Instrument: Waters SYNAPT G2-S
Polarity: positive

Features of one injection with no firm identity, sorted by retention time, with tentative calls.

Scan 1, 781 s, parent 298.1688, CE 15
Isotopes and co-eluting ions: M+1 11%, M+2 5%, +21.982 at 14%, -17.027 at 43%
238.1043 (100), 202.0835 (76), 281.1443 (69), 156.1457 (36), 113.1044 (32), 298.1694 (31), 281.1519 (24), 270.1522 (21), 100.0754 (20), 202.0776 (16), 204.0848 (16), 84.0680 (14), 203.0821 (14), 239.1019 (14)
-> No annotation.

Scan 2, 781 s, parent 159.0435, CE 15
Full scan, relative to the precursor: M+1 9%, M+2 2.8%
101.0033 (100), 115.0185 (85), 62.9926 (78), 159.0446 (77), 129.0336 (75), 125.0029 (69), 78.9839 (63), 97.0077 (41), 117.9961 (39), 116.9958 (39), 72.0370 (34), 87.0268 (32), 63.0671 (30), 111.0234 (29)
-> Precursor loses CH2O to 129.0336, C3H6 to 116.9958.

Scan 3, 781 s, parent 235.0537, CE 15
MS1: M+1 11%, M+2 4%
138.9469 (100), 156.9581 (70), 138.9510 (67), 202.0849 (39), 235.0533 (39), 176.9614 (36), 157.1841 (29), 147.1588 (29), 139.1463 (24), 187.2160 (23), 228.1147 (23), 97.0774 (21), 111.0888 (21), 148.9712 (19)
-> No confident match or formula.

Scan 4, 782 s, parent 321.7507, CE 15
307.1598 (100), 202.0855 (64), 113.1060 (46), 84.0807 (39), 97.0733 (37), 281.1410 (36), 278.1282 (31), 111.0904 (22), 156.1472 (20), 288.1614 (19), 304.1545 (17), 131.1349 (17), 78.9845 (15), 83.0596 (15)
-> Not annotated. The spectrum may be mixed.

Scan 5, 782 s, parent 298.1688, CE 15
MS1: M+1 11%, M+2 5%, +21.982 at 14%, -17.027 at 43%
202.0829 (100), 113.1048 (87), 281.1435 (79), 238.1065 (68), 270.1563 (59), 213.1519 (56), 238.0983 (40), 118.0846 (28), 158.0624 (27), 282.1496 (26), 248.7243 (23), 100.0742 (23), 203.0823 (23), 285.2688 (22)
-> Precursor loses NH3 to 281.1435.

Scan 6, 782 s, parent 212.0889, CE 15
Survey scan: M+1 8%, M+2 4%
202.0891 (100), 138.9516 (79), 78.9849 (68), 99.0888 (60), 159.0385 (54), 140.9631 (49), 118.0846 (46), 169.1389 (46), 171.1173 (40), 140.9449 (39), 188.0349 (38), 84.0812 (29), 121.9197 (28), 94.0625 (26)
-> No confident match or formula.

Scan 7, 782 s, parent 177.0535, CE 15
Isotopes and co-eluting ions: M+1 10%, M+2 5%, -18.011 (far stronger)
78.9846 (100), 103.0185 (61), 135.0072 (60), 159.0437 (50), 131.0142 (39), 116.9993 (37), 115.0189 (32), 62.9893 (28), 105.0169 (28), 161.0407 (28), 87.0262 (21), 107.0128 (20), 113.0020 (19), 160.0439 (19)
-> Precursor loses H2O to 159.0437, C3H6 to 135.0072.

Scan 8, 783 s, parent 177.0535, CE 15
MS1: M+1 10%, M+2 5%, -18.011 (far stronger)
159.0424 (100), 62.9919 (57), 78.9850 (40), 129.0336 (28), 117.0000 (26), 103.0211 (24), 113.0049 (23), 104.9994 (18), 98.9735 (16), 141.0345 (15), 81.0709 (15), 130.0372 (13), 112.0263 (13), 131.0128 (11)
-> Ion formula probably C10H9O3+. Much of the strong signal is not assigned to this ion.

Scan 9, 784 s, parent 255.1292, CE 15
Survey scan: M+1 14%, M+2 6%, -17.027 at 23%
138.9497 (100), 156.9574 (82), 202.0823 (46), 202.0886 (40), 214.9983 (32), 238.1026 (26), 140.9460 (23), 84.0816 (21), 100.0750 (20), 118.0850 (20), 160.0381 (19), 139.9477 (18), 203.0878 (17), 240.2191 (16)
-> Precursor loses NH3 to 238.1026.

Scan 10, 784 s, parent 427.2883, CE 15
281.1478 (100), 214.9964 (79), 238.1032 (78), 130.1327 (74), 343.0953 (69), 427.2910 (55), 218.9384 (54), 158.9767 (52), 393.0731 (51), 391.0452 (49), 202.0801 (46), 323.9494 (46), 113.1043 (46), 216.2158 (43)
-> No annotation. The spectrum may be mixed.

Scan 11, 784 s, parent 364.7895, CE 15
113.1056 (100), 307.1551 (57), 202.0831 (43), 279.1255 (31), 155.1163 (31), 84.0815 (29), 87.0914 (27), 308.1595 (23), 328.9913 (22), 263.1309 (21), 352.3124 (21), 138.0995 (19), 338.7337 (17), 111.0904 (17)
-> Unassigned. The spectrum may be mixed.

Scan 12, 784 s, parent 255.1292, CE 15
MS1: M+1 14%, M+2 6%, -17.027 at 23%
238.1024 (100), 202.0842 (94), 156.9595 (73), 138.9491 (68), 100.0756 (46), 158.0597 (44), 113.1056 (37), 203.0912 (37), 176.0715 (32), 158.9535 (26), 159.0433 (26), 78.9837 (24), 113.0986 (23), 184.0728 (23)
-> Precursor loses NH3 to 238.1024.

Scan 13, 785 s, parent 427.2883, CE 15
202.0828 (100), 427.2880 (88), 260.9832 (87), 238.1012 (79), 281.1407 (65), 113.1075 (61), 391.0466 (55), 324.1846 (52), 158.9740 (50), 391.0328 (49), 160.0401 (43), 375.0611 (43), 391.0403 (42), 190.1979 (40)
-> No confident match or formula. The spectrum may be mixed.

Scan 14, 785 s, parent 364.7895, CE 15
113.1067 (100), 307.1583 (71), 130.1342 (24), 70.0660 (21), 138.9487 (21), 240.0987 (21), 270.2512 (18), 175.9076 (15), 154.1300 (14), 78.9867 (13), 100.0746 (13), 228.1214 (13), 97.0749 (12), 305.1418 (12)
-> No annotation. The spectrum may be mixed.

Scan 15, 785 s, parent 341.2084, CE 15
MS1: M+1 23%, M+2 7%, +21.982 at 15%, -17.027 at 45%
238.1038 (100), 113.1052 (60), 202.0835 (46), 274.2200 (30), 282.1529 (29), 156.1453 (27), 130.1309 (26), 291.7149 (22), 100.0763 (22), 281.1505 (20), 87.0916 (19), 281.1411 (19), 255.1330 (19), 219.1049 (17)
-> Unassigned.
